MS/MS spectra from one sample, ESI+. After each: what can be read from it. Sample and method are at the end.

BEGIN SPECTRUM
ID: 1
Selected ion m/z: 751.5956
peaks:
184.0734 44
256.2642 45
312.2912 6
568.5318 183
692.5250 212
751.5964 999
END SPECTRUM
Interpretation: A weak lead: SM 35:0;O4, C40H83N2O8P, [M+H]+. Retention time: 4.6 min.
Peak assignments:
- m/z 184.0734 C5H15NO4P+
- m/z 256.2642 C16H34NO+
- m/z 568.5318 C35H70NO4+
- m/z 692.5250 C37H75NO8P+ (loss of C3H9N)
- m/z 751.5964 precursor

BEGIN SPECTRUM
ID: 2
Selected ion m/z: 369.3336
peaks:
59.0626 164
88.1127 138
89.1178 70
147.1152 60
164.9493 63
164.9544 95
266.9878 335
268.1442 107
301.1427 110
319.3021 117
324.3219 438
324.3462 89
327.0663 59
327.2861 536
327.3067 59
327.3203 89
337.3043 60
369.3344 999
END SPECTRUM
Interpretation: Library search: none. Formula: undetermined. Precursor loses C3H6 to 327.2861. By mass alone: 88.1127 C5H14N+. Retention time: 4.7 min.

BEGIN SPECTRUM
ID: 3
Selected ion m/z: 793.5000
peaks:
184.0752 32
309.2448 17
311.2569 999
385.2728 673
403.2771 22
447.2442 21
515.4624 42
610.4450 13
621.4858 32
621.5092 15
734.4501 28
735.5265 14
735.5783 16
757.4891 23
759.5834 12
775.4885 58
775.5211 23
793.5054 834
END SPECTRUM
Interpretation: Best ion formula, uncertain: C44H74O10P+. Retention time: 4.5 min.
Peak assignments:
- m/z 311.2569 C19H35O3+
- m/z 775.4885 C44H72O9P+ (loss of H2O)
- m/z 793.5054 precursor

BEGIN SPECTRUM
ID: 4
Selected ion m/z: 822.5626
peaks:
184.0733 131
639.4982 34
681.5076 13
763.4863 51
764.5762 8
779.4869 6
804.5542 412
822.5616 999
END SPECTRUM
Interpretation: Probably PC 38:6;O, C46H80NO9P, as [M+H]+. Retention time: 4.8 min.
Peak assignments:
- m/z 184.0733 C5H15NO4P+
- m/z 763.4863 C43H72O9P+ (loss of C3H9N)
- m/z 804.5542 C46H79NO8P+ (loss of H2O)
- m/z 822.5616 precursor

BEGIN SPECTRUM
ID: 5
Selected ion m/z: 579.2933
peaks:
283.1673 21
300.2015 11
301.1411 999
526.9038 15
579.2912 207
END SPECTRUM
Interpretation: Best ion formula, uncertain: C32H44NaO8+. Retention time: 4.6 min.
Peak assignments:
- m/z 301.1411 C16H22NaO4+
- m/z 579.2912 precursor

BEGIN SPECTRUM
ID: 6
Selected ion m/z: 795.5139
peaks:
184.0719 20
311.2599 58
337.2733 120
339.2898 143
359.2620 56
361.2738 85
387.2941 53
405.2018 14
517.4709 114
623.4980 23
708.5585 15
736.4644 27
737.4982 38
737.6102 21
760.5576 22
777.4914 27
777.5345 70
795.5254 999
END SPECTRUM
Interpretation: Best ion formula, uncertain: C44H76O10P+. Retention time: 4.9 min.
Peak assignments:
- m/z 184.0719 C9H12O4+•
- m/z 311.2599 C19H35O3+
- m/z 337.2733 C21H37O3+
- m/z 339.2898 C21H39O3+
- m/z 361.2738 C23H37O3+
- m/z 405.2018 C19H34O7P+
- m/z 517.4709 C31H66O3P+
- m/z 736.4644 C41H69O9P+•
- m/z 795.5254 precursor

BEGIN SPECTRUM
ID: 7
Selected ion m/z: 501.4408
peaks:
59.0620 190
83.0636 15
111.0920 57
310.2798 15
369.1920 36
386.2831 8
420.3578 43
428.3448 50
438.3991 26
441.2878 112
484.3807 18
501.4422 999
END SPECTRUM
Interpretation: Best ion formula, uncertain: C32H57N2O2+. Another ion of the same compound would help confirm this. Retention time: 4.7 min.

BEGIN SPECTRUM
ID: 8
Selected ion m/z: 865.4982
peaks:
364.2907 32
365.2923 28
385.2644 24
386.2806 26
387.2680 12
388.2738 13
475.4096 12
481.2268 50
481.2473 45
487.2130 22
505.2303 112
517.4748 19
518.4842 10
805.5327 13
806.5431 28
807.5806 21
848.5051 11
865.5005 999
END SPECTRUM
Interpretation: Best ion formula, uncertain: C48H75NaO10P+. Retention time: 4.8 min.
Peak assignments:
- m/z 505.2303 C25H39NaO7P+
- m/z 865.5005 precursor

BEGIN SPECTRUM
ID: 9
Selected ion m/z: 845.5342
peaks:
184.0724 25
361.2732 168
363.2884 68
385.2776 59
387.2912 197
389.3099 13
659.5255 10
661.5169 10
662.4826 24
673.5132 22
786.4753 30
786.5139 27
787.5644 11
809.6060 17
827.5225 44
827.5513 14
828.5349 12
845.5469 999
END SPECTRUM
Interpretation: Best ion formula, uncertain: C48H78O10P+. Retention time: 4.9 min.
Peak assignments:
- m/z 184.0724 C9H12O4+•
- m/z 361.2732 C23H37O3+
- m/z 363.2884 C23H39O3+
- m/z 387.2912 C25H39O3+
- m/z 659.5255 C41H71O6+
- m/z 662.4826 C43H67O3P+•
- m/z 786.5139 C46H75O8P+•
- m/z 827.5225 C48H76O9P+ (loss of H2O)

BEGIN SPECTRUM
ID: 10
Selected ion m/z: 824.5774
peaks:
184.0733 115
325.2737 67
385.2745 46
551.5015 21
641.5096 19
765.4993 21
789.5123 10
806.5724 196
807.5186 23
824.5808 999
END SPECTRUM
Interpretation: Probably PC 36:2;O, C44H84NO9P, as [M+Na]+. Another ion of the same compound would help confirm this. Retention time: 4.9 min.
Peak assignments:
- m/z 385.2745 C25H37O3+
- m/z 765.4993 C41H75NaO9P+ (loss of C3H9N)
- m/z 806.5724 C44H82NNaO8P+ (loss of H2O)
- m/z 824.5808 precursor

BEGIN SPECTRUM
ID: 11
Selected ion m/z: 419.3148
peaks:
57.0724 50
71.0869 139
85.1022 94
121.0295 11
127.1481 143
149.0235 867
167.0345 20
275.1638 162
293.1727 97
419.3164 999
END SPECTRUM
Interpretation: [M+H]+ of C26H42O4; probably Diisononyl phthalate, CC(C)CCCCCCOC(=O)c1ccccc1C(=O)OCCCCCCC(C)C or a near isomer. Likely class: Benzene and substituted derivatives. Retention time: 4.9 min.
Peak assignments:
- m/z 85.1022 C6H13+
- m/z 127.1481 C9H19+
- m/z 149.0235 C8H5O3+
- m/z 275.1638 C17H23O3+
- m/z 293.1727 C17H25O4+
- m/z 419.3164 precursor
Chance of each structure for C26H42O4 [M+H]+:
- Diisononyl phthalate, CC(C)CCCCCCOC(=O)c1ccccc1C(=O)OCCCCCCC(C)C (76%)
- Bis(3,5,5-trimethylhexyl) phthalate, CC(CCOC(=O)c1ccccc1C(=O)OCCC(C)CC(C)(C)C)CC(C)(C)C (8%)
- none of these (16%)

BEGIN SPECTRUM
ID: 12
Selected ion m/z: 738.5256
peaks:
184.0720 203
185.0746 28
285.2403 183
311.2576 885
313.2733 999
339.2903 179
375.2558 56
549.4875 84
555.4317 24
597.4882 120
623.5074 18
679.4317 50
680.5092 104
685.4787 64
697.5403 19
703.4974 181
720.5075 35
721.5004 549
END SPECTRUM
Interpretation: Best ion formula, uncertain: C38H77NO10P+. Retention time: 5.0 min.
Peak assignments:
- m/z 184.0720 C9H12O4+•
- m/z 311.2576 C19H35O3+
- m/z 313.2733 C19H37O3+
- m/z 339.2903 C21H39O3+
- m/z 549.4875 C35H65O4+
- m/z 685.4787 C38H70O8P+ (loss of 2 H2O + NH3)
- m/z 721.5004 C38H74O10P+ (loss of NH3)

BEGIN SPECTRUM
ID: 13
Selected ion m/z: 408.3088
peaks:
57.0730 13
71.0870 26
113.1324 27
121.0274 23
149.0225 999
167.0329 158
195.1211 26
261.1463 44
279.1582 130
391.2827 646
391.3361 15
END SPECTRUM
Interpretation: Likely formula C24H38O4 ([M+NH4]+, ion C24H42NO4+). Retention time: 4.6 min.
Peak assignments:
- m/z 149.0225 C8H5O3+
- m/z 167.0329 C8H7O4+
- m/z 279.1582 C16H23O4+
- m/z 391.2827 C24H39O4+ (loss of NH3)
Chance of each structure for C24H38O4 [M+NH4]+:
- Bis(2-ethylhexyl) terephthalate, CCCCC(CC)COC(=O)c1ccc(C(=O)OCC(CC)CCCC)cc1 (30%)
- bis(2-ethylhexyl) benzene-1,3-dicarboxylate, CCCCC(CC)COC(=O)c1cccc(C(=O)OCC(CC)CCCC)c1 (9%)
- dioctyl benzene-1,4-dicarboxylate, CCCCCCCCOC(=O)c1ccc(C(=O)OCCCCCCCC)cc1 (6%)
- bis(6-methylheptyl) benzene-1,3-dicarboxylate, CC(C)CCCCCOC(=O)c1cccc(C(=O)OCCCCCC(C)C)c1 (4%)
- dioctyl benzene-1,3-dicarboxylate, CCCCCCCCOC(=O)c1cccc(C(=O)OCCCCCCCC)c1 (4%)
- none of these (47%)

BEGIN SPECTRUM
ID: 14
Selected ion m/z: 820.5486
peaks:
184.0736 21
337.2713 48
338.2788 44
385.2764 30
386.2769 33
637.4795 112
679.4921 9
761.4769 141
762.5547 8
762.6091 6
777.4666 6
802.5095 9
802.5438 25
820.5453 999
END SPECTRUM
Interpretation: Likely formula C44H80NO9P ([M+Na]+, ion C44H80NNaO9P+). Likely class: Glycerophospholipids. This scan alone may not settle the call. Retention time: 4.7 min.
Peak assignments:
- m/z 386.2769 C19H42NNaO3P+
- m/z 761.4769 C41H71NaO9P+ (loss of C3H9N)
- m/z 820.5453 precursor

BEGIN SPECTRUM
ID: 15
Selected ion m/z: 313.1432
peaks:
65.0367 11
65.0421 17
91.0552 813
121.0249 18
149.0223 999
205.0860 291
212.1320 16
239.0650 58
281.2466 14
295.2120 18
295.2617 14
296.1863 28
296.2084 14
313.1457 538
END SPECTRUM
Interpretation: [M+H]+ of C19H20O4; probably Benzyl butyl phthalate, CCCCOC(=O)c1ccccc1C(=O)OCc1ccccc1 or a near isomer. Likely class: Benzene and substituted derivatives. Retention time: 4.7 min.
Peak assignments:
- m/z 91.0552 C7H7+
- m/z 149.0223 C8H5O3+
- m/z 205.0860 C12H13O3+
- m/z 313.1457 precursor
Chance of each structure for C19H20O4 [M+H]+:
- Benzyl butyl phthalate, CCCCOC(=O)c1ccccc1C(=O)OCc1ccccc1 (45%)
- none of these (55%)

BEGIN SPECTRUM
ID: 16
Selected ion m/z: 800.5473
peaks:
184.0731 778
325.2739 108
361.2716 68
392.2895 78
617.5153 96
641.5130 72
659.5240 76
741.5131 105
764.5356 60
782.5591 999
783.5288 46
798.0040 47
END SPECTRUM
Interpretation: Best ion formula, uncertain: C43H79NO10P+. Retention time: 4.9 min.

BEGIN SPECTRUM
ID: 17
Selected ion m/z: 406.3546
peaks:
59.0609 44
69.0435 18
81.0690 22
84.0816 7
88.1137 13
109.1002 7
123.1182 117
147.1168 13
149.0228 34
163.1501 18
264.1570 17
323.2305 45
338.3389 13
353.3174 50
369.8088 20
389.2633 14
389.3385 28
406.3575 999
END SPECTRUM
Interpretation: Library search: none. Formula: undetermined. By mass alone: 147.1168 C11H15+, 84.0816 C5H10N+, 59.0609 C2H7N2+. Retention time: 4.6 min.

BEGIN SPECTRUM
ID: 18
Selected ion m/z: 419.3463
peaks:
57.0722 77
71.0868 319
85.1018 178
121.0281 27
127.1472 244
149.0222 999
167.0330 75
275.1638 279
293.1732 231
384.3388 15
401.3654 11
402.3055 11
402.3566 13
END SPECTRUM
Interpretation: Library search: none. Formula: undetermined. By mass alone: 127.1472 C9H19+, 85.1018 C6H13+. Retention time: 4.7 min.

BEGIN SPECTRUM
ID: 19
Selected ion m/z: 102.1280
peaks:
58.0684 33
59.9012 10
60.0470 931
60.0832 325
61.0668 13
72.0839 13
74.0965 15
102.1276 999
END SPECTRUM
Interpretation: Best ion formula, uncertain: C6H16N+. Retention time: 4.6 min.

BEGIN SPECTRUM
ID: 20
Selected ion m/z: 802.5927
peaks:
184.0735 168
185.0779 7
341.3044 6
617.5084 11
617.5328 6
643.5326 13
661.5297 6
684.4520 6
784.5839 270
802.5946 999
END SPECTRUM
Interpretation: Best ion formula, uncertain: C44H85NO9P+. Retention time: 4.8 min.
Peak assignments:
- m/z 184.0735 C5H15NO4P+
- m/z 643.5326 C41H71O5+
- m/z 784.5839 C44H83NO8P+ (loss of H2O)
- m/z 802.5946 precursor

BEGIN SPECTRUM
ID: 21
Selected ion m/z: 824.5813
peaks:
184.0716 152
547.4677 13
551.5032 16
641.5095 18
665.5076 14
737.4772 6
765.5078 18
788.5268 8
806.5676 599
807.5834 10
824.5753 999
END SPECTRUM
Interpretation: Best ion formula, uncertain: C46H83NO9P+. Retention time: 4.5 min.
Peak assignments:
- m/z 806.5676 C46H81NO8P+ (loss of H2O)
- m/z 824.5753 precursor

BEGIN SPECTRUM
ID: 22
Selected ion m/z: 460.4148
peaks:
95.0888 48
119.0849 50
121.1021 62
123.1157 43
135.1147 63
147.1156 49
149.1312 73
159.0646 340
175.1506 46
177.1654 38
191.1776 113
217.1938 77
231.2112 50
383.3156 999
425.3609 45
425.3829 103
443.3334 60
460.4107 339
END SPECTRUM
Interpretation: The ion is C30H54NO2+. This scan alone may not settle the call. Retention time: 4.7 min.

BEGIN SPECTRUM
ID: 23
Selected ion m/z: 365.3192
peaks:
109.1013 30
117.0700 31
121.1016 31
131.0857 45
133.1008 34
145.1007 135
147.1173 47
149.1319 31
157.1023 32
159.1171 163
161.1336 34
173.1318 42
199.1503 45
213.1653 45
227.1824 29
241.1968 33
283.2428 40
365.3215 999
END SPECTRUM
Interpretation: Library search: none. Ranked ion formulas (unconfirmed): C27H41+ (score 0.61, explains 91%). Assuming C27H41+: fragment formulas: 283.2428 C21H31+, 241.1968 C18H25+, 213.1653 C16H21+, 173.1318 C13H17+, 161.1336 C12H17+, 159.1171 C12H15+, 157.1023 C12H13+, 149.1319 C11H17+, 147.1173 C11H15+, 145.1007 C11H13+, 133.1008 C10H13+, 131.0857 C10H11+, 121.1016 C9H13+, 117.0700 C9H9+, 109.1013 C8H13+. Retention time: 4.9 min.

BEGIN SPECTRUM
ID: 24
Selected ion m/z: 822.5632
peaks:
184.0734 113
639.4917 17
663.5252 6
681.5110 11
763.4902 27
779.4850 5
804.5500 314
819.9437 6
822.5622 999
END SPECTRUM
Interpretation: Probably PC 38:6;O, C46H80NO9P, as [M+H]+. Retention time: 4.5 min.
Peak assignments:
- m/z 184.0734 C5H15NO4P+
- m/z 763.4902 C43H72O9P+ (loss of C3H9N)
- m/z 804.5500 C46H79NO8P+ (loss of H2O)
- m/z 822.5622 precursor

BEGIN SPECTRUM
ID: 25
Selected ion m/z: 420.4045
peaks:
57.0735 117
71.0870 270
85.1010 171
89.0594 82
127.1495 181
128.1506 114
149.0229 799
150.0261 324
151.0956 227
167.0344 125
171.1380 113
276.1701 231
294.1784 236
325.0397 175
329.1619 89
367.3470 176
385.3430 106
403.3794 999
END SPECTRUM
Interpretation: Likely formula C24H50O4 ([M+NH4]+, ion C24H54NO4+). Retention time: 4.7 min.

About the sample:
Source: Mus musculus
Treatment: BSA (control)
Genotype: wild type
Method: QTOF positive mode
Material: macrophages
Project: Metabolomics Workbench ST000684 - GNPS - Effect of fatty acids on macrophage (wild type versus knockout) lipid levels
